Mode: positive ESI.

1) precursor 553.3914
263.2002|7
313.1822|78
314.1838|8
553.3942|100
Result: C30H58NaO5S+; most likely C30H58O5S as [M+Na]+. No structure assigned. Confidence 0.71. tR 8.4 min.
Candidates for C30H58O5S [M+Na]+, with the chance of each: Didodecyl 3,3'-sulphinylbispropionate, CCCCCCCCCCCCOC(=O)CC[S+]([O-])CCC(=O)OCCCCCCCCCCCC 37%; something else 63%

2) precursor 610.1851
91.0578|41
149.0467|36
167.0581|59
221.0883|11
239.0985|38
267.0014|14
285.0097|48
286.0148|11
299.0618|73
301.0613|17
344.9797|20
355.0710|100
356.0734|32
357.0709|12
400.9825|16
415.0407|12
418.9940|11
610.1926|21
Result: Likely siloxane background ion. Confidence 0.95. tR 9.5 min.

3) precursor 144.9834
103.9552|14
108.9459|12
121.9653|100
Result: Ion formula C5H2N2NaS+; adduct and structure open. Some main peaks are unassigned, so the spectrum may be mixed. tR 8.3 min.

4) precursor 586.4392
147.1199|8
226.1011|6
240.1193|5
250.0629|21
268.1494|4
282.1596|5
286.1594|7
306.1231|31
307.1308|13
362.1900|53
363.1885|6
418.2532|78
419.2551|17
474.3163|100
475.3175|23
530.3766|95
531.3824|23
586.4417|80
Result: Neutral losses: C4H8 to 530.3766. C36H61NO3P+; most likely C36H60NO3P as [M+H]+. No structure assigned. Class: Benzene and substituted derivatives. Confidence 0.82. tR 9.0 min.
Candidates for C36H60NO3P [M+H]+, with the chance of each: CCCCN(CCCC)P(=O)(Oc1ccc(C(C)(C)C)cc1C(C)(C)C)Oc1ccc(C(C)(C)C)cc1C(C)(C)C (in silico) 11%; CC(C)(C)c1cc(C(C)(C)C)c(OP(N)(=O)Oc2c(C(C)(C)C)cc(C(C)(C)C)cc2C(C)(C)C)c(C(C)(C)C)c1 (in silico) 3%; something else 86%

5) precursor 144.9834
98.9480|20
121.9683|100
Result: Likely inorganic or metal-containing ion. A better scan would help confirm this. Confidence 0.77. tR 11.1 min.

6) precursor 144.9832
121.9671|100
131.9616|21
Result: Likely inorganic or metal-containing ion. A better scan would help confirm this. Confidence 0.75. tR 10.3 min.

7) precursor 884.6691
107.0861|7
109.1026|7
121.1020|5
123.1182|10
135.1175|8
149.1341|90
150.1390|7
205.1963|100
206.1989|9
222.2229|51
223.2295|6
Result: Small ions: 149.1341 C11H17+, 123.1182 C9H15+, 109.1026 C8H13+. Formula: undetermined. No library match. tR 9.7 min.

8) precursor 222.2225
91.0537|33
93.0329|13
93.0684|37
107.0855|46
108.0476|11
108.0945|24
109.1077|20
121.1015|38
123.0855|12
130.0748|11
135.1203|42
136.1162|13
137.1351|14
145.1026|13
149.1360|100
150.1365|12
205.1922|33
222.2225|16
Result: Ion formula C15H28N+; adduct and structure open. A better scan would help confirm this. Some main peaks are unassigned, so the spectrum may be mixed. tR 4.6 min.

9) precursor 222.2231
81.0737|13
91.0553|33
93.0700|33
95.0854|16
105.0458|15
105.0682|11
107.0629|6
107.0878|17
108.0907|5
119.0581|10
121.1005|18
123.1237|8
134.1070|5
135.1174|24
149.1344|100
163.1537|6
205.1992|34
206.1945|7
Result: Ion formula probably C15H28N+. A better scan would help confirm this. Confidence 0.87. tR 7.3 min.

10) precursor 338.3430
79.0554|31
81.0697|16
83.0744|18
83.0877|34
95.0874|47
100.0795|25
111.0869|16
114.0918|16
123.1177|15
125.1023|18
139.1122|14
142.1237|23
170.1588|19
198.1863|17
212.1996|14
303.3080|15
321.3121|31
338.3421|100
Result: Neutral losses: H2O + NH3 to 303.3080. Ion formula probably C22H44NO+. Confidence 0.86. tR 7.5 min.

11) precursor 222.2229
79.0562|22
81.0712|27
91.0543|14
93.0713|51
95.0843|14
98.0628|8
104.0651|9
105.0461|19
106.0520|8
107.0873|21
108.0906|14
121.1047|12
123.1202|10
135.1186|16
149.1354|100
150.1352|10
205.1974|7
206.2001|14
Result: Ion formula C15H28N+; adduct and structure open. A better scan would help confirm this. Some main peaks are unassigned, so the spectrum may be mixed. tR 1.1 min.

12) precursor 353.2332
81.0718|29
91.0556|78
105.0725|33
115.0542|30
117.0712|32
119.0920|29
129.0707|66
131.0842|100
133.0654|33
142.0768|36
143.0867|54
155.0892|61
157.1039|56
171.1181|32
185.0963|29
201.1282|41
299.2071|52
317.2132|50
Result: Neutral losses: 2 H2O to 317.2132. C20H33O5+; most likely C20H32O5 as [M+H]+. No structure assigned. tR 3.3 min.

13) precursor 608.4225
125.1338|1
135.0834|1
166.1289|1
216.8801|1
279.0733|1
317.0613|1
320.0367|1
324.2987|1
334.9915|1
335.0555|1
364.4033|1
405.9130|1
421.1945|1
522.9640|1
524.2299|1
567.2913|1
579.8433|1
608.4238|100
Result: Ion formula probably C36H60NNaO3P+. This ion alone may not settle the call. tR 9.0 min.

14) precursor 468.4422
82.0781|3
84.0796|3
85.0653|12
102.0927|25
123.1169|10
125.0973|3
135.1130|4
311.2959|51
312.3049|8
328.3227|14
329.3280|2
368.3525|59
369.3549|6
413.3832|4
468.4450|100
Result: Tentatively CCCCCCCCCCCCCCCCCC(=O)OCCN1C(C)(C)CC(O)CC1(C)C or a related isomer (C29H57NO3, [M+H]+). Class: Fatty Acyls. Confidence 0.60. tR 6.1 min.
Candidates for C29H57NO3 [M+H]+, with the chance of each: CCCCCCCCCCCCCCCCCC(=O)OCCN1C(C)(C)CC(O)CC1(C)C 60%; something else 40%

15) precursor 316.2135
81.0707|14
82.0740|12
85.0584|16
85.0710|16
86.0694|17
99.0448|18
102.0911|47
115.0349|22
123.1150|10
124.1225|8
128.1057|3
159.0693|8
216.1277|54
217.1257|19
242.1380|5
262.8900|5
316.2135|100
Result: Ion formula probably C16H30NO5+. tR 0.5 min.

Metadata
Mass spectrometer: Maxis II HD
Material: eicosanoid lipid standards
Run type: standard
Title: Eicosanoid lipid standards collected on the Maxis HD qTOF in positive and negative ionisation mode
Tags: Eicosanoids, Lipids
Repository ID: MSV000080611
